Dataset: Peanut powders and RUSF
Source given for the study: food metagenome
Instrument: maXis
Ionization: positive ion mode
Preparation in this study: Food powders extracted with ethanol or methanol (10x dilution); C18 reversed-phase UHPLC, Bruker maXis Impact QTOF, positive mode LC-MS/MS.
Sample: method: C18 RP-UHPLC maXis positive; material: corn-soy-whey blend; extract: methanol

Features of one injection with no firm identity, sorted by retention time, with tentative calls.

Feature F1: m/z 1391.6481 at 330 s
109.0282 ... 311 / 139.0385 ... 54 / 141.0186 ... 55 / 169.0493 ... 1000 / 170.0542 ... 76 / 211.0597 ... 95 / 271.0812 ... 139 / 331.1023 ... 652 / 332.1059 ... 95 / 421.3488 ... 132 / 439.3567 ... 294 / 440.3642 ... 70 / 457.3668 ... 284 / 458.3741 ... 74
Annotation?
Low-mass fragments fit 141.0186 C6H5O4+, 139.0385 C7H7O3+, 109.0282 C6H5O2+.

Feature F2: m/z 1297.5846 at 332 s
109.0280 ... 73 [C6H5O2+] / 139.0390 ... 12 [C7H7O3+] / 169.0493 ... 164 [C8H9O4+] / 211.0587 ... 20 [C10H11O5+] / 271.0817 ... 21 [C12H15O7+] / 331.1026 ... 83 [C14H19O9+] / 332.1107 ... 12 / 361.0735 ... 28 [C12H18NaO11+] / 439.3564 ... 12 [C30H47O2+] / 457.3738 ... 16 / 835.4501 ... 35 / 959.5061 ... 32 / 960.5040 ... 18 / 1297.5834 ... 1000 [C61H94NaO28+ (precursor)]
Best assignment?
Tentatively Soyasaponin Af, CC(=O)OCC1OC(OC2C(O)COC(OC3C(O)C(C)(C)CC4C5=CCC6C7(C)CCC(OC8OC(C(=O)O)C(O)C(O)C8OC8OC(CO)C(O)C(O)C8O)C(C)(CO)C7CCC6(C)C5(C)CCC43C)C2O)C(OC(C)=O)C(OC(C)=O)C1OC(C)=O or a related isomer (C61H94O28, [M+Na]+). (p = 0.69).
Structure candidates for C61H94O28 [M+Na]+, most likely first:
- Soyasaponin Af, CC(=O)OCC1OC(OC2C(O)COC(OC3C(O)C(C)(C)CC4C5=CCC6C7(C)CCC(OC8OC(C(=O)O)C(O)C(O)C8OC8OC(CO)C(O)C(O)C8O)C(C)(CO)C7CCC6(C)C5(C)CCC43C)C2O)C(OC(C)=O)C(OC(C)=O)C1OC(C)=O: 0.42
- none of these: 0.58

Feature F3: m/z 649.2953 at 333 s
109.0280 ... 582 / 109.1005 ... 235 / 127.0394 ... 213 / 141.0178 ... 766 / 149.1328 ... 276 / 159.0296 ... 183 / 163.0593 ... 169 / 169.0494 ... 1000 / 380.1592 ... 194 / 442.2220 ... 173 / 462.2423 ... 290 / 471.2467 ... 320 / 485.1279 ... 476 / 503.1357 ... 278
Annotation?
Low-mass fragments fit 149.1328 C11H17+, 127.0394 C6H7O3+, 109.1005 C8H13+, 109.0280 C6H5O2+.

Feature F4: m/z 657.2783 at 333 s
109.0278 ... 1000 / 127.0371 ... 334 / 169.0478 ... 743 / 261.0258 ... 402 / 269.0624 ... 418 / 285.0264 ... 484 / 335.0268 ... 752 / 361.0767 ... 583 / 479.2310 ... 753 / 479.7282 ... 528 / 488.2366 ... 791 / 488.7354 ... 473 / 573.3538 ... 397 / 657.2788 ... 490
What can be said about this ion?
Not annotated.

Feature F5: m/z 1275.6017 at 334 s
109.0280 ... 350 [C6H5O2+] / 127.0381 ... 68 [C6H7O3+] / 139.0381 ... 44 [C7H7O3+] / 141.0176 ... 56 [C6H5O4+] / 169.0491 ... 1000 [C8H9O4+] / 170.0528 ... 88 / 211.0598 ... 102 [C10H11O5+] / 271.0807 ... 171 [C12H15O7+] / 331.1019 ... 531 [C14H19O9+] / 332.1048 ... 90 / 421.3466 ... 108 [C30H45O+] / 439.3577 ... 188 [C30H47O2+] / 440.3604 ... 56 / 457.3673 ... 133 [C30H49O3+]
Which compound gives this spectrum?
Likely Soyasaponin Af, CC(=O)OCC1OC(OC2C(O)COC(OC3C(O)C(C)(C)CC4C5=CCC6C7(C)CCC(OC8OC(C(=O)O)C(O)C(O)C8OC8OC(CO)C(O)C(O)C8O)C(C)(CO)C7CCC6(C)C5(C)CCC43C)C2O)C(OC(C)=O)C(OC(C)=O)C1OC(C)=O or a close isomer (C61H94O28, [M+H]+). Likely class: Organooxygen compounds. (p = 0.78).
Structure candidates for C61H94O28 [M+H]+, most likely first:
- Soyasaponin Af, CC(=O)OCC1OC(OC2C(O)COC(OC3C(O)C(C)(C)CC4C5=CCC6C7(C)CCC(OC8OC(C(=O)O)C(O)C(O)C8OC8OC(CO)C(O)C(O)C8O)C(C)(CO)C7CCC6(C)C5(C)CCC43C)C2O)C(OC(C)=O)C(OC(C)=O)C1OC(C)=O: 0.78
- none of these: 0.22

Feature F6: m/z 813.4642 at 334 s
141.0178 ... 477 [C6H5O4+] / 159.0290 ... 142 [C6H7O5+] / 163.0599 ... 213 [C6H11O5+] / 177.1648 ... 126 / 189.1630 ... 114 [C14H21+] / 203.1791 ... 277 [C15H23+] / 263.2028 ... 110 / 381.3150 ... 111 [C27H41O+] / 421.3476 ... 567 / 422.3545 ... 186 [C30H46O+•] / 439.3568 ... 1000 [C30H47O2+] / 440.3630 ... 267 / 457.3668 ... 844 [C30H49O3+] / 458.3690 ... 301
Identity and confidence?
Tentatively Kudzusaponin SA1, CC1(C)CC2C3=CCC4C5(C)CCC(OC6OC(C(=O)O)C(O)C(O)C6OC6OC(CO)C(O)C(O)C6O)C(C)(CO)C5CCC4(C)C3(C)CCC2(C)C(O)C1O or a related isomer (C42H68O15, [M+H]+). (p = 0.52).
Structure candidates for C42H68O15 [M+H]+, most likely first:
- Kudzusaponin SA1, CC1(C)CC2C3=CCC4C5(C)CCC(OC6OC(C(=O)O)C(O)C(O)C6OC6OC(CO)C(O)C(O)C6O)C(C)(CO)C5CCC4(C)C3(C)CCC2(C)C(O)C1O: 0.35
- CC1(CO)CCC2(CO)C(O)CC3(C)C(=CCC4C5(C)CCC(OC6OC(C(=O)O)C(O)C(OC7OC(CO)C(O)C(O)C7O)C6O)C(C)(C)C5CCC43C)C2C1: 0.04
- CC1(CO)CC(O)C2(C)CCC3(C)C(=CCC4C5(C)CCC(OC6OC(C(=O)O)C(O)C(O)C6OC6OC(CO)C(O)C(O)C6O)C(C)(CO)C5CCC43C)C2C1: 0.04
- none of these: 0.57

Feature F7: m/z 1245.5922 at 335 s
109.0280 ... 287 [C6H5O2+] / 127.0387 ... 50 [C6H7O3+] / 139.0384 ... 48 [C7H7O3+] / 169.0490 ... 1000 [C8H9O4+] / 170.0521 ... 90 / 211.0594 ... 104 [C10H11O5+] / 271.0810 ... 147 [C12H15O7+] / 331.1024 ... 505 [C14H19O9+] / 332.1061 ... 88 / 421.3464 ... 131 [C30H45O+] / 439.3575 ... 215 [C30H47O2+] / 440.3621 ... 61 / 457.3682 ... 140 [C30H49O3+] / 458.3720 ... 52
Best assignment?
Tentatively Soyasaponin Ah, CC(=O)OCC1OC(OC2C(O)COC(OC3C(O)C(C)(C)CC4C5=CCC6C7(C)CCC(OC8OC(C(=O)O)C(O)C(O)C8OC8OCC(O)C(O)C8O)C(C)(CO)C7CCC6(C)C5(C)CCC43C)C2O)C(OC(C)=O)C(OC(C)=O)C1OC(C)=O or a related isomer (C60H92O27, [M+H]+). Likely class: Prenol lipids. (p = 0.69).
Structure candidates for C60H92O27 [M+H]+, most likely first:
- Soyasaponin Ah, CC(=O)OCC1OC(OC2C(O)COC(OC3C(O)C(C)(C)CC4C5=CCC6C7(C)CCC(OC8OC(C(=O)O)C(O)C(O)C8OC8OCC(O)C(O)C8O)C(C)(CO)C7CCC6(C)C5(C)CCC43C)C2O)C(OC(C)=O)C(OC(C)=O)C1OC(C)=O: 0.69
- none of these: 0.31

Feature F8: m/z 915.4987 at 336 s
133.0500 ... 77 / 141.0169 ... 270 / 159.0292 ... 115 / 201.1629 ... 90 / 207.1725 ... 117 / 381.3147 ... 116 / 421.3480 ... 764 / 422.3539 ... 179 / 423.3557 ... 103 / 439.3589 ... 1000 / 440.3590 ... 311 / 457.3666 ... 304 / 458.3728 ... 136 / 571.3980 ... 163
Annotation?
Not annotated.

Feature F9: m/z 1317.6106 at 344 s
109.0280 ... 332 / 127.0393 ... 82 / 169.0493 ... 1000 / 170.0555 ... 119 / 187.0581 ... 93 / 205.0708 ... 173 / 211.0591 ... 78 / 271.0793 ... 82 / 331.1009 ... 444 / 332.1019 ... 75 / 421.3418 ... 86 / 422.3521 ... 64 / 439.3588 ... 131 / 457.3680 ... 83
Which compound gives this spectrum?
Low-mass fragments fit 127.0393 C6H7O3+, 109.0280 C6H5O2+.

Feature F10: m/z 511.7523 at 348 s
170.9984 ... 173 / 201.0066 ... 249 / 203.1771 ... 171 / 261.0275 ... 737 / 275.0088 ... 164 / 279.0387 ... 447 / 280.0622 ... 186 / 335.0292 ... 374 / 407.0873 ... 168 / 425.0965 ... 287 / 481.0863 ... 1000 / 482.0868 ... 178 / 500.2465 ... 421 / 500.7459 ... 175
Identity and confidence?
Not annotated.

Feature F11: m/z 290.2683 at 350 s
88.0756 ... 175 [C4H10NO+] / 118.0857 ... 47 [C5H12NO2+] / 242.2475 ... 1000 [C15H32NO+ (loss of CH4O2)] / 243.2516 ... 209 / 272.2630 ... 56 / 290.2682 ... 312 [C16H36NO3+ (precursor)]
Which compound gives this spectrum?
C16H36NO3+; most likely C16H35NO3 as [M+H]+. No structure assigned. Likely class: Organonitrogen compounds. (p = 0.81).
Structure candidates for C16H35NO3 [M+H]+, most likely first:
- N,N-bis(2-hydroxyethyl)dodecan-1-amine oxide, CCCCCCCCCCCC[N+]([O-])(CCO)CCO: 0.46
- none of these: 0.54

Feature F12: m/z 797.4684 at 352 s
141.0177 ... 447 [C6H5O4+] / 159.0287 ... 163 [C6H7O5+] / 163.0598 ... 266 [C6H11O5+] / 177.1631 ... 118 [C13H21+] / 189.1631 ... 118 [C14H21+] / 203.1787 ... 244 [C15H23+] / 217.1939 ... 170 [C16H25+] / 221.1899 ... 152 [C15H25O+] / 405.3520 ... 146 [C30H45+] / 423.3623 ... 1000 [C30H47O+] / 424.3652 ... 372 / 441.3718 ... 838 [C30H49O2+] / 442.3769 ... 296 / 599.3931 ... 130 [C36H55O7+]
What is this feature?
Tentatively Soyasaponin III, CC1(C)CC(O)C2(C)CCC3(C)C(=CCC4C5(C)CCC(OC6OC(C(=O)O)C(O)C(O)C6OC6OC(CO)C(O)C(O)C6O)C(C)(CO)C5CCC43C)C2C1 or a related isomer (C42H68O14, [M+H]+). Likely class: Prenol lipids. (p = 0.69).
Structure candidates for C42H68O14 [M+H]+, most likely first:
- Soyasaponin III, CC1(C)CC(O)C2(C)CCC3(C)C(=CCC4C5(C)CCC(OC6OC(C(=O)O)C(O)C(O)C6OC6OC(CO)C(O)C(O)C6O)C(C)(CO)C5CCC43C)C2C1: 0.69
- CC1(C)CC2C3=CCC4C5(C)CCC(OC6OC(C(=O)O)C(O)C(O)C6OC6OC(CO)C(O)C(O)C6O)C(C)(CO)C5CCC4(C)C3(C)CCC2(C)CC1O: 0.07
- none of these: 0.24

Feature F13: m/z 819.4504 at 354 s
185.0462 ... 8 / 269.0649 ... 7 [C12H13O7+] / 281.0661 ... 10 [C13H13O7+] / 343.0703 ... 24 / 361.0743 ... 147 / 362.0724 ... 18 / 418.2147 ... 9 / 427.2127 ... 8 / 427.7219 ... 6 / 481.3571 ... 8 / 735.4105 ... 6 / 819.4506 ... 1000 [C42H68NaO14+ (precursor)]
Which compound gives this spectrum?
Tentatively Soyasaponin III, CC1(C)CC(O)C2(C)CCC3(C)C(=CCC4C5(C)CCC(OC6OC(C(=O)O)C(O)C(O)C6OC6OC(CO)C(O)C(O)C6O)C(C)(CO)C5CCC43C)C2C1 or a related isomer (C42H68O14, [M+Na]+). Likely class: Prenol lipids. (p = 0.56).
Structure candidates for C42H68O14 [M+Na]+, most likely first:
- Soyasaponin III, CC1(C)CC(O)C2(C)CCC3(C)C(=CCC4C5(C)CCC(OC6OC(C(=O)O)C(O)C(O)C6OC6OC(CO)C(O)C(O)C6O)C(C)(CO)C5CCC43C)C2C1: 0.56
- CC1(C)CC2C3=CCC4C5(C)CCC(OC6OC(C(=O)O)C(O)C(O)C6OC6OC(CO)C(O)C(O)C6O)C(C)(CO)C5CCC4(C)C3(C)CCC2(C)CC1O: 0.06
- CC1(C)CCC2(CO)C(O)CC3(C)C(=CCC4C5(C)CCC(OC6OC(C(=O)O)C(O)C(O)C6OC6OC(CO)C(O)C(O)C6O)C(C)(C)C5CCC43C)C2C1: 0.06
- none of these: 0.32

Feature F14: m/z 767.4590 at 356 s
141.0175 ... 351 [C6H5O4+] / 159.0282 ... 151 [C6H7O5+] / 177.1634 ... 124 [C13H21+] / 189.1631 ... 118 [C14H21+] / 201.1633 ... 117 [C15H21+] / 203.1774 ... 313 / 215.1797 ... 112 [C16H23+] / 217.1948 ... 228 [C16H25+] / 221.1907 ... 172 / 247.2061 ... 117 [C17H27O+] / 423.3622 ... 1000 [C30H47O+] / 424.3663 ... 361 / 441.3736 ... 752 [C30H49O2+] / 442.3768 ... 276
What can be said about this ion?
Likely Soyasaponin IV, CC1(C)CC(O)C2(C)CCC3(C)C(=CCC4C5(C)CCC(OC6OC(C(=O)O)C(O)C(O)C6OC6OCC(O)C(O)C6O)C(C)(CO)C5CCC43C)C2C1 or a close isomer (C41H66O13, [M+H]+). (p = 0.85).
Structure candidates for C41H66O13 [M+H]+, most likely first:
- Soyasaponin IV, CC1(C)CC(O)C2(C)CCC3(C)C(=CCC4C5(C)CCC(OC6OC(C(=O)O)C(O)C(O)C6OC6OCC(O)C(O)C6O)C(C)(CO)C5CCC43C)C2C1: 0.31
- CC1(C)CC(O)C2(C)CCC3(C)C(=CCC4C5(C)CCC(OC6OC(C(=O)O)C(O)C(O)C6OC6OC(CO)C(O)C6O)C(C)(CO)C5CCC43C)C2C1: 0.05
- none of these: 0.64

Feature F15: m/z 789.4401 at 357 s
313.0523 ... 34 [C11H14NaO9+] / 331.0633 ... 317 [C11H16NaO10+] / 332.0635 ... 36 / 481.3641 ... 44 [C30H50NaO3+] / 482.3712 ... 16 / 789.4414 ... 1000 [C41H66NaO13+ (precursor)]
Identity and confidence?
Likely Soyasaponin IV, CC1(C)CC(O)C2(C)CCC3(C)C(=CCC4C5(C)CCC(OC6OC(C(=O)O)C(O)C(O)C6OC6OCC(O)C(O)C6O)C(C)(CO)C5CCC43C)C2C1 or a close isomer (C41H66O13, [M+Na]+). (p = 0.80).
Structure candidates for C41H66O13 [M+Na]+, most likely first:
- Soyasaponin IV, CC1(C)CC(O)C2(C)CCC3(C)C(=CCC4C5(C)CCC(OC6OC(C(=O)O)C(O)C(O)C6OC6OCC(O)C(O)C6O)C(C)(CO)C5CCC43C)C2C1: 0.23
- none of these: 0.77

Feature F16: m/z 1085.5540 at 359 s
127.0378 ... 106 [C6H7O3+] / 141.0175 ... 81 [C6H5O4+] / 145.0492 ... 321 [C6H9O4+] / 163.0593 ... 133 [C6H11O5+] / 217.1942 ... 113 [C16H25+] / 405.3525 ... 177 [C30H45+] / 406.3534 ... 62 / 423.3621 ... 1000 [C30H47O+] / 424.3655 ... 304 / 425.3690 ... 64 / 567.4039 ... 130 / 568.4014 ... 53 / 581.3837 ... 73 / 599.3961 ... 95 [C29H59O12+]
Best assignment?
Likely CC1=C(O)C(=O)CC(OC2CC(C)(C)CC3C4=CCC5C6(C)CCC(OC7OC(C(=O)O)C(O)C(O)C7OC7OC(CO)C(O)C(O)C7OC7OC(CO)C(O)C(O)C7O)C(C)(CO)C6CCC5(C)C4(C)CCC23C)O1 or a close isomer (C54H84O22, [M+H]+). Likely class: Prenol lipids. (p = 0.70).
Structure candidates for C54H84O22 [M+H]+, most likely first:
- CC1=C(O)C(=O)CC(OC2CC(C)(C)CC3C4=CCC5C6(C)CCC(OC7OC(C(=O)O)C(O)C(O)C7OC7OC(CO)C(O)C(O)C7OC7OC(CO)C(O)C(O)C7O)C(C)(CO)C6CCC5(C)C4(C)CCC23C)O1: 0.70
- CC1=C(O)C(=O)CC(OC23CCC(C)(C)CC2C2=CCC4C5(C)CCC(OC6OC(C(=O)O)C(O)C(O)C6OC6OC(CO)C(O)C(O)C6OC6OC(CO)C(O)C(O)C6O)C(C)(CO)C5CCC4(C)C2(C)CC3C)O1: 0.07
- none of these: 0.23

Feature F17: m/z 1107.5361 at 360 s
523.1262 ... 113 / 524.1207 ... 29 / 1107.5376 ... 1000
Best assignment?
Best ion formula, uncertain: C54H84NaO22+. A better scan would help confirm this.

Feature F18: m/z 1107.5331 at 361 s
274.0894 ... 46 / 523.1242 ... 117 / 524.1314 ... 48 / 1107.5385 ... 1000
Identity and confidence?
C54H84NaO22+; most likely C54H84O22 as [M+Na]+. No structure assigned.

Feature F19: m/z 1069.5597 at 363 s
127.0381 ... 99 [C6H7O3+] / 141.0176 ... 71 [C6H5O4+] / 145.0491 ... 299 [C6H9O4+] / 147.0636 ... 61 / 203.1793 ... 59 [C15H23+] / 217.1944 ... 98 [C16H25+] / 405.3511 ... 229 [C30H45+] / 406.3538 ... 60 / 423.3623 ... 1000 [C30H47O+] / 424.3660 ... 308 / 441.3715 ... 57 [C30H49O2+] / 567.4034 ... 118 / 581.3845 ... 67 / 599.3942 ... 90 [C36H55O7+]
What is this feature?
Likely Soyasaponin bg, CC1=C(O)C(=O)CC(OC2CC(C)(C)CC3C4=CCC5C6(C)CCC(OC7OC(C(=O)O)C(O)C(O)C7OC7OC(CO)C(O)C(O)C7OC7OC(C)C(O)C(O)C7O)C(C)(CO)C6CCC5(C)C4(C)CCC23C)O1 or a close isomer (C54H84O21, [M+H]+). (p = 0.72).
Structure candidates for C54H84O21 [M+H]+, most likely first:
- Soyasaponin bg, CC1=C(O)C(=O)CC(OC2CC(C)(C)CC3C4=CCC5C6(C)CCC(OC7OC(C(=O)O)C(O)C(O)C7OC7OC(CO)C(O)C(O)C7OC7OC(C)C(O)C(O)C7O)C(C)(CO)C6CCC5(C)C4(C)CCC23C)O1: 0.72
- none of these: 0.28

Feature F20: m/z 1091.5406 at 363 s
85.0263 ... 14 [C2H6NaO2+] / 127.0382 ... 26 [C6H7O3+] / 129.0535 ... 16 [C6H9O3+] / 145.0489 ... 54 [C6H9O4+] / 147.0654 ... 12 [C6H11O4+] / 405.3502 ... 11 [C30H45+] / 423.3639 ... 39 / 424.3683 ... 11 / 445.1346 ... 13 [C19H25O12+] / 507.1325 ... 147 / 508.1338 ... 26 / 963.4623 ... 20 / 981.4764 ... 13 / 1091.5403 ... 1000 [C54H84NaO21+ (precursor)]
Which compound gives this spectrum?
Likely Soyasaponin bg, CC1=C(O)C(=O)CC(OC2CC(C)(C)CC3C4=CCC5C6(C)CCC(OC7OC(C(=O)O)C(O)C(O)C7OC7OC(CO)C(O)C(O)C7OC7OC(C)C(O)C(O)C7O)C(C)(CO)C6CCC5(C)C4(C)CCC23C)O1 or a close isomer (C54H84O21, [M+Na]+). Likely class: Prenol lipids. (p = 0.71).
Structure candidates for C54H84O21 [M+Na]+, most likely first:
- Soyasaponin bg, CC1=C(O)C(=O)CC(OC2CC(C)(C)CC3C4=CCC5C6(C)CCC(OC7OC(C(=O)O)C(O)C(O)C7OC7OC(CO)C(O)C(O)C7OC7OC(C)C(O)C(O)C7O)C(C)(CO)C6CCC5(C)C4(C)CCC23C)O1: 0.71
- none of these: 0.29

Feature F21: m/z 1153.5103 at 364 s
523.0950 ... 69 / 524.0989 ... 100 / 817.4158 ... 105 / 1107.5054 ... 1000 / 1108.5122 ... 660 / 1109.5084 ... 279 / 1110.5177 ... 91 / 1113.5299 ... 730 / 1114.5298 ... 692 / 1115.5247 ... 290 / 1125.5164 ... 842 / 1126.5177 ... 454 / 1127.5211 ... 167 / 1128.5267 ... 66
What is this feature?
Precursor loses CO to 1125.5164, CH2O2 to 1107.5054.

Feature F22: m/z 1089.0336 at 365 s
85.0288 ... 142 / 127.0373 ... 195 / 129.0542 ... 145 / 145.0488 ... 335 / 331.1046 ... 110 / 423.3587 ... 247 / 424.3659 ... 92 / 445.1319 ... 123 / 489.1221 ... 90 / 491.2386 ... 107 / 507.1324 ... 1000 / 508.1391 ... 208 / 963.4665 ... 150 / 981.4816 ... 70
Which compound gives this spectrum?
Low-mass fragments fit 129.0542 C6H9O3+, 85.0288 C4H5O2+.

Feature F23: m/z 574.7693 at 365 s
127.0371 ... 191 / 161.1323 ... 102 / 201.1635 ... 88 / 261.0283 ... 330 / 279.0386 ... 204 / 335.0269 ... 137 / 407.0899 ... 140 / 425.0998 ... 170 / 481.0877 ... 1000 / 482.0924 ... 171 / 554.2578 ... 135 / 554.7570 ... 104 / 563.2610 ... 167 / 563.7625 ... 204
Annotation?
Low-mass fragments fit 161.1323 C12H17+.

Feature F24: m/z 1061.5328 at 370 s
127.0389 ... 28 [C6H7O3+] / 129.0562 ... 22 / 145.0497 ... 18 [C6H9O4+] / 217.1931 ... 14 / 301.0886 ... 22 [C11H18NaO8+] / 415.1198 ... 16 [C16H24NaO11+] / 423.3597 ... 24 / 459.1151 ... 16 / 477.1242 ... 288 / 478.1234 ... 39 / 479.1237 ... 17 / 769.4240 ... 14 / 933.4564 ... 15 / 1061.5293 ... 1000 [C53H82NaO20+ (precursor)]
Best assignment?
Tentatively 3-Rha(1-2)Ara(1-2)GluA-22-DDMP Soyasaponenol B (NMR), CC1=C(O)C(=O)CC(OC2CC(C)(C)CC3C4=CCC5C6(C)CCC(OC7OC(C(=O)O)C(O)C(O)C7OC7OCC(O)C(O)C7OC7OC(C)C(O)C(O)C7O)C(C)(CO)C6CCC5(C)C4(C)CCC23C)O1 or a related isomer (C53H82O20, [M+Na]+). Likely class: Organooxygen compounds. (p = 0.57).
Structure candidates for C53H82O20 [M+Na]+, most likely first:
- 3-Rha(1-2)Ara(1-2)GluA-22-DDMP Soyasaponenol B (NMR), CC1=C(O)C(=O)CC(OC2CC(C)(C)CC3C4=CCC5C6(C)CCC(OC7OC(C(=O)O)C(O)C(O)C7OC7OCC(O)C(O)C7OC7OC(C)C(O)C(O)C7O)C(C)(CO)C6CCC5(C)C4(C)CCC23C)O1: 0.41
- none of these: 0.59

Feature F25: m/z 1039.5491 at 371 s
127.0384 ... 103 [C6H7O3+] / 141.0182 ... 64 [C6H5O4+] / 145.0490 ... 322 [C6H9O4+] / 189.1643 ... 64 [C14H21+] / 203.1794 ... 70 [C15H23+] / 217.1949 ... 112 [C16H25+] / 405.3508 ... 226 [C30H45+] / 406.3553 ... 91 / 423.3620 ... 1000 [C30H47O+] / 424.3662 ... 366 / 441.3719 ... 61 [C30H49O2+] / 567.4065 ... 134 / 581.3856 ... 71 [C29H57O11+] / 599.3968 ... 74 [C29H59O12+]
Identity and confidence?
Likely 3-Rha(1-2)Ara(1-2)GluA-22-DDMP Soyasaponenol B (NMR), CC1=C(O)C(=O)CC(OC2CC(C)(C)CC3C4=CCC5C6(C)CCC(OC7OC(C(=O)O)C(O)C(O)C7OC7OCC(O)C(O)C7OC7OC(C)C(O)C(O)C7O)C(C)(CO)C6CCC5(C)C4(C)CCC23C)O1 or a close isomer (C53H82O20, [M+H]+). Likely class: Organooxygen compounds. (p = 0.80).
Structure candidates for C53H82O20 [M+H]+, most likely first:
- 3-Rha(1-2)Ara(1-2)GluA-22-DDMP Soyasaponenol B (NMR), CC1=C(O)C(=O)CC(OC2CC(C)(C)CC3C4=CCC5C6(C)CCC(OC7OC(C(=O)O)C(O)C(O)C7OC7OCC(O)C(O)C7OC7OC(C)C(O)C(O)C7O)C(C)(CO)C6CCC5(C)C4(C)CCC23C)O1: 0.80
- none of these: 0.20

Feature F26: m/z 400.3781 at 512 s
311.2930 ... 1000 [C20H39O2+ (loss of C4H11NO)] / 312.2977 ... 291 / 313.3037 ... 46 / 400.3800 ... 120 [C24H50NO3+ (precursor)]
Which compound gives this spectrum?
Tentatively 2-hydroxyethyl-dimethyl-(2-octadecanoyloxyethyl)azanium, CCCCCCCCCCCCCCCCCC(=O)OCC[N+](C)(C)CCO or a related isomer (C24H50NO3, [M]+). (p = 0.59).
Structure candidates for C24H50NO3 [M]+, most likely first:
- 2-hydroxyethyl-dimethyl-(2-octadecanoyloxyethyl)azanium, CCCCCCCCCCCCCCCCCC(=O)OCC[N+](C)(C)CCO: 0.59
- none of these: 0.41

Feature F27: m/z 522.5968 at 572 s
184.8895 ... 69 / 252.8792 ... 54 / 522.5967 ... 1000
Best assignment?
Best ion formula, uncertain: C36H76N+. A better scan would help confirm this.

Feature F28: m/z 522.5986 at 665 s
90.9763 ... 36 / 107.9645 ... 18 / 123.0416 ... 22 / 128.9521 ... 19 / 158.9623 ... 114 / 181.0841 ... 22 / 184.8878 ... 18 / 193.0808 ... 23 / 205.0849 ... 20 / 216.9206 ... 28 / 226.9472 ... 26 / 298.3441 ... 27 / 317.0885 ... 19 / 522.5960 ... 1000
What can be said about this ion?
Best ion formula, uncertain: C36H76N+. A better scan would help confirm this.

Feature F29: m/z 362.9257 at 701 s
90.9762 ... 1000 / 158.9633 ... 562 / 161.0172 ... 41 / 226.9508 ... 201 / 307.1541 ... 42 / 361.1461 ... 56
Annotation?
Likely inorganic or metal-containing ion. (p = 0.80)
